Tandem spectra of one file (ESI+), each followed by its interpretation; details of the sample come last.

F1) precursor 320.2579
strong (>30%): 320.2595 [precursor]
medium (5-30%): 86.0971 [C5H12N+] 120.0813 [C8H10N+] 128.1075 [C7H14NO+] 166.0868 [C9H12NO2+] 292.2029
weak (<5%): 134.0970 [C9H12N+] 225.1608 261.1597 264.2075
ID: Ion C20H34NO2+, likely [M+H]+ of C20H33NO2; structure open. tR 10.2 min.

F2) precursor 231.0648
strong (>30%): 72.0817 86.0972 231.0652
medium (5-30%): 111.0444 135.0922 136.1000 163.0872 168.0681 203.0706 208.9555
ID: Candidate ion formulas, none certain: C9H12KN4O+ (60% of fragment height). Losses from the precursor: CO to 203.0706. Low-mass fragments fit 111.0444 C6H7O2+, 86.0972 C5H12N+, 72.0817 C4H10N+. Possible markers: 86.0972 (leucine or isoleucine immonium). tR 10.2 min.

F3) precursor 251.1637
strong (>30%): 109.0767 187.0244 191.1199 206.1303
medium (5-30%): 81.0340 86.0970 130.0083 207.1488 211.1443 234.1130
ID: Low-mass fragments fit 86.0970 C5H12N+, 81.0340 C5H5O+. Possible markers: 86.0970 (leucine or isoleucine immonium). tR 10.2 min.

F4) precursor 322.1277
strong (>30%): 120.0813 [C8H10N+] 128.1073 [C7H14NO+] 129.1109 149.0966 [C10H13O+] 192.1023 [C11H14NO2+] 291.0661
medium (5-30%): 86.0974 [C5H12N+] 166.0868 [C9H12NO2+] 167.0905 220.0968
ID: Ion C16H20NO6+, likely [M+H]+ of C16H19NO6; structure open. A better scan would help confirm this. tR 10.2 min.

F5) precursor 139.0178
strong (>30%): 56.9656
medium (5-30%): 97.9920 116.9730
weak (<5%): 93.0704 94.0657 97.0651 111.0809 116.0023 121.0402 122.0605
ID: Reads as calcium adduct ion (CaC4H7N2O+). tR 10.2 min.

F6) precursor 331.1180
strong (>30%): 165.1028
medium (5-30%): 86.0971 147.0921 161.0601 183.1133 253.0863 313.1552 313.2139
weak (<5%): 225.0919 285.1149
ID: Tentative composition C18H19O6+. A better scan would help confirm this. Much of the strong signal is not assigned to this ion. tR 10.2 min.

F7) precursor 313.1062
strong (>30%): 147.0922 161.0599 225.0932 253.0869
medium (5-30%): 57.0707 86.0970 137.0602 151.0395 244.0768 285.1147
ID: Losses from the precursor: C2H4O2 to 253.0869. Low-mass fragments fit 147.0922 C9H11N2+, 86.0970 C5H12N+, 57.0707 C4H9+. Possible markers: 86.0970 (leucine or isoleucine immonium). tR 10.2 min.

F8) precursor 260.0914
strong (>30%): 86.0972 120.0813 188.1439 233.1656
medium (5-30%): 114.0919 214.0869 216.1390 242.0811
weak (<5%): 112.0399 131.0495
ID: Ion C14H14NO4+, likely [M+H]+ of C14H13NO4; structure open. tR 10.2 min.

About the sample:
Source given for the study: cereal vinegar sediment (food)
MS platform: Q Exactive HF-X
This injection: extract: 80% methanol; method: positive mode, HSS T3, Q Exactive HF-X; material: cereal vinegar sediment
Study: LC-MS raw data for cereal vinegar sediments
